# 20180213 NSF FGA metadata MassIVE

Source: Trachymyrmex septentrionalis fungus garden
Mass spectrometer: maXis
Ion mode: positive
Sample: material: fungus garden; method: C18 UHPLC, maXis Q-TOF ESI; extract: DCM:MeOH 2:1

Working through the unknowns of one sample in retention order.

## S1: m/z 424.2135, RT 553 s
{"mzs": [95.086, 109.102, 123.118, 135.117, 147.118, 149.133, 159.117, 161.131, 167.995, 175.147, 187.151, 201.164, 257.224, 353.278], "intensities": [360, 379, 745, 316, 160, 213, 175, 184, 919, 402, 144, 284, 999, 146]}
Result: Low-mass fragments fit 159.117 C12H15+, 149.133 C11H17+, 135.117 C10H15+, 123.118 C9H15+, 95.086 C7H11+. Candidate ion formulas, none certain: C22H34NO5S+ 0.29. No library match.

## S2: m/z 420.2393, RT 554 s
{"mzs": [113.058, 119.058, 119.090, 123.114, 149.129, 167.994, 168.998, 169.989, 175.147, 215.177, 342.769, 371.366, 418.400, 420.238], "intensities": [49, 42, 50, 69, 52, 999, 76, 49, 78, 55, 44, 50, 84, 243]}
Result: Tentative composition C24H38NOS2+. A better scan would help confirm this. (p = 0.69).
Possible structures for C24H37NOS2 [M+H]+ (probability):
  CCCCCCCCCCCCCCCCC(=O)Sc1nc2ccccc2s1 (in silico) 13%
  none of these 87%
Peak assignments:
  420.238: C24H38NOS2+ (precursor)
  175.147: C13H19+
  167.994: C7H6NS2+
  119.090: C6H15S+

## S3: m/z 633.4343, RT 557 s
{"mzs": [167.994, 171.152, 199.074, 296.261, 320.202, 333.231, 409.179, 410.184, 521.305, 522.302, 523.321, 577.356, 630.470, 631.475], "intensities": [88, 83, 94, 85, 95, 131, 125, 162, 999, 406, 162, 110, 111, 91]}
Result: No formula scored well. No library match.

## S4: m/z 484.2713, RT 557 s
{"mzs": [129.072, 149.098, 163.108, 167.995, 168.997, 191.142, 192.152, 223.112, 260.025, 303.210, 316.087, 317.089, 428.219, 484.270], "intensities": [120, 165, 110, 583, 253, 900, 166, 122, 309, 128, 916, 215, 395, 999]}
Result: Candidate ion formulas, none certain: C25H42NO6S+ 0.36. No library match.

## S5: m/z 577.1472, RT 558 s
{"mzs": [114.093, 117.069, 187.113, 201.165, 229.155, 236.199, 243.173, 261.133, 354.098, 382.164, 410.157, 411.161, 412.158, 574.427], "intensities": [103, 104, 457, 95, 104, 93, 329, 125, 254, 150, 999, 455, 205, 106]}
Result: Low-mass fragments fit 117.069 C9H9+. No formula scored well. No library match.

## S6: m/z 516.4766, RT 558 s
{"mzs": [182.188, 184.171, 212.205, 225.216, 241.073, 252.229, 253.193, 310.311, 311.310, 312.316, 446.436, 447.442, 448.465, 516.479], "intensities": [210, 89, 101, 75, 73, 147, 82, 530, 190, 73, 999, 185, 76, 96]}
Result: Candidate ion formulas, none certain: C34H62NO2+ 0.46. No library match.

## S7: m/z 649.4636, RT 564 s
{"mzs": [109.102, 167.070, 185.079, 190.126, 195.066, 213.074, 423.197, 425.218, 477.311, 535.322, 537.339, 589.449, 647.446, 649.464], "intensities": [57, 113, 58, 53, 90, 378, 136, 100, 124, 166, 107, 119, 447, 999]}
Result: Low-mass fragments fit 109.102 C8H13+. No formula scored well. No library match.

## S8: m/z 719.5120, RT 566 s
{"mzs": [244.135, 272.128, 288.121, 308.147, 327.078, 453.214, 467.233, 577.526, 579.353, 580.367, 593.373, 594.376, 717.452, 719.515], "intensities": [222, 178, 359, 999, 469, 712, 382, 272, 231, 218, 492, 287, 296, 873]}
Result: Candidate ion formulas, none certain: C39H77O7P2+ 0.11. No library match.

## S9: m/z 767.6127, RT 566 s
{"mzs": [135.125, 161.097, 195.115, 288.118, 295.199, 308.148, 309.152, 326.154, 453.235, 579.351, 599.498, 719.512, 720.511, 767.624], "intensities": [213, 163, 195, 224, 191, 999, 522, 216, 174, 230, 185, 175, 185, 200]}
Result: No formula scored well. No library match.

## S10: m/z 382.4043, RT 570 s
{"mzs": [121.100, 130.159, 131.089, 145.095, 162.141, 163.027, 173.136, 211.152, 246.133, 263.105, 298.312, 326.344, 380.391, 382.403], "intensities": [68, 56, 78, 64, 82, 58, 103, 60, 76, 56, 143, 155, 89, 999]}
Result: Tentative composition C25H52NO+.

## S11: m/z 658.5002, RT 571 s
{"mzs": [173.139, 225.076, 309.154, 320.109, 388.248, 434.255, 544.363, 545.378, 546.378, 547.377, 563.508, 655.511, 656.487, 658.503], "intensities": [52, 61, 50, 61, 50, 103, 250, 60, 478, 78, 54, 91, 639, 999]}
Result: Candidate ion formulas, none certain: C40H68NO6+ 0.19. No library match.

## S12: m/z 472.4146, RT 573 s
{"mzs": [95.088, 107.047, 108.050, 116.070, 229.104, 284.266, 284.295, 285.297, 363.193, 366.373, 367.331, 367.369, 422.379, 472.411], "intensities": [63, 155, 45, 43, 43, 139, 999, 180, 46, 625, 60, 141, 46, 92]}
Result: Candidate ion formulas, none certain: C31H54NO2+ 0.68. The first would be C31H53NO2 as [M+H]+. Under C31H54NO2+: fragment formulas: 422.379 C30H48N+, 366.373 C24H48NO+, 284.295 C18H38NO+, 116.070 C5H10NO2+. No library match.

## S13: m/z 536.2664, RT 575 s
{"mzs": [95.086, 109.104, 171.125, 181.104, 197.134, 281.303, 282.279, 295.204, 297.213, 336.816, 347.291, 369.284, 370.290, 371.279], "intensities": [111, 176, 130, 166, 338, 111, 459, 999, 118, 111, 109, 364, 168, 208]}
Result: Tentative composition C28H42NO7S+. (p = 0.54).
Peak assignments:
  295.204: C21H27O+
  282.279: C18H36NO+
  197.134: C12H21S+
  181.104: C11H17S+
  95.086: C7H11+

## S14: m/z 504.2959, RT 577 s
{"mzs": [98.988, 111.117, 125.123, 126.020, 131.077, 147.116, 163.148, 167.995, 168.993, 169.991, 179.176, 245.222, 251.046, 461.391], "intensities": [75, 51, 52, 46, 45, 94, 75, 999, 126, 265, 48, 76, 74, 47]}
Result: Low-mass fragments fit 163.148 C12H19+, 111.117 C8H15+. No formula scored well. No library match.

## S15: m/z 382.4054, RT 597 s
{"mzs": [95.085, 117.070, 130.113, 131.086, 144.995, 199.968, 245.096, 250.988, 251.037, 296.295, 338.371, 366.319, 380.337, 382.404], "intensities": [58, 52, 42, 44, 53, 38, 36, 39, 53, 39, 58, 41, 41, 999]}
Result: Tentative composition C25H52NO+. A better scan would help confirm this.

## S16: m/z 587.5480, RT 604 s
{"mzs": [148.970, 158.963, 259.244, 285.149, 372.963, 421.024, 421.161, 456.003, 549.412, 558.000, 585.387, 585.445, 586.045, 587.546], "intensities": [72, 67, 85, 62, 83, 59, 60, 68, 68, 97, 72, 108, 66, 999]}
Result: Tentative composition C36H72N2NaO2+. This ion alone may not settle the call.

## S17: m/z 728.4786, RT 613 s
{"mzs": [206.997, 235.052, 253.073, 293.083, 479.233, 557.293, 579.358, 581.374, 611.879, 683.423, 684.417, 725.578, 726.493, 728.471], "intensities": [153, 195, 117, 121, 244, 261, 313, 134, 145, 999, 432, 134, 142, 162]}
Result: Precursor loses C2H7N to 683.423. No formula scored well. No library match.

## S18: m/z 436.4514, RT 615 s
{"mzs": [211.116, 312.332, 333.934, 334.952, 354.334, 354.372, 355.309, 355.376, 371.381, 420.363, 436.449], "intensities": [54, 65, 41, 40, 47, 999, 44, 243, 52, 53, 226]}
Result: Composition C29H58NO+; not identified further. A better scan would help confirm this. (p = 0.90).
Possible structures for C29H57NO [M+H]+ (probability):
  N-cyclohexyl-N-methyldocosanamide, CCCCCCCCCCCCCCCCCCCCCC(=O)N(C)C1CCCCC1 8%
  CCCCCCCCCCCCCCCCCCCCCCC(=O)NC1CCCCC1 (in silico) 7%
  none of these 85%
Peak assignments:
  436.449: C29H58NO+ (precursor)
  354.372: C23H48NO+ (C6H10 lost)

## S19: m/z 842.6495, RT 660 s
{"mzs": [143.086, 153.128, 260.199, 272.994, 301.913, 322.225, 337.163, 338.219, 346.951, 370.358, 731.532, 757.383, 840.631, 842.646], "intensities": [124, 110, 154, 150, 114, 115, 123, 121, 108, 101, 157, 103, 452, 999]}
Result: Low-mass fragments fit 153.128 C10H17O+, 143.086 C11H11+. No formula scored well. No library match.

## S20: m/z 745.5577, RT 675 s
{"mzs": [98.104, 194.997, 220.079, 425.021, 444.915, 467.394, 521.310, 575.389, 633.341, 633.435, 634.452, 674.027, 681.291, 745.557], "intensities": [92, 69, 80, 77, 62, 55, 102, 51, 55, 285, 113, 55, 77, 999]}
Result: Tentative composition C45H77O8+. A better scan would help confirm this.

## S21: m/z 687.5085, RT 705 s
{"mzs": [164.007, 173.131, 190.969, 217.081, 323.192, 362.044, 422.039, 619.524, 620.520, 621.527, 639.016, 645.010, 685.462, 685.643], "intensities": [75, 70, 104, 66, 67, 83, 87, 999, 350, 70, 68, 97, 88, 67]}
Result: Likely inorganic or metal-containing ion. A better scan would help confirm this. (p = 0.78)

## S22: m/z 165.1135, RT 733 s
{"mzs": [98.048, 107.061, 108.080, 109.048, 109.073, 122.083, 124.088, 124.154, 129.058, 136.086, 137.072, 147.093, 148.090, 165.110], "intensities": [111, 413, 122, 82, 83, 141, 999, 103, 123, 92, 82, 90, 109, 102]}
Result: Tentative composition C8H13N4+.

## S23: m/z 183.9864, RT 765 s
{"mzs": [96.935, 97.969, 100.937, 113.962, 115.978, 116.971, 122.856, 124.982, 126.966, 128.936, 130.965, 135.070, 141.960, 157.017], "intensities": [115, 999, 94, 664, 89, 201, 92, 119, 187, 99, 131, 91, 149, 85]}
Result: Likely inorganic or metal-containing ion. A better scan would help confirm this. (p = 0.75)

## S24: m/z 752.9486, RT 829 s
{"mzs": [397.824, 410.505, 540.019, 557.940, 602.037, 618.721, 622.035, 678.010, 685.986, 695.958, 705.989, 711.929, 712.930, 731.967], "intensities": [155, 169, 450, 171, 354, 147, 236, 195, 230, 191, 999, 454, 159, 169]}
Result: No formula scored well. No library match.
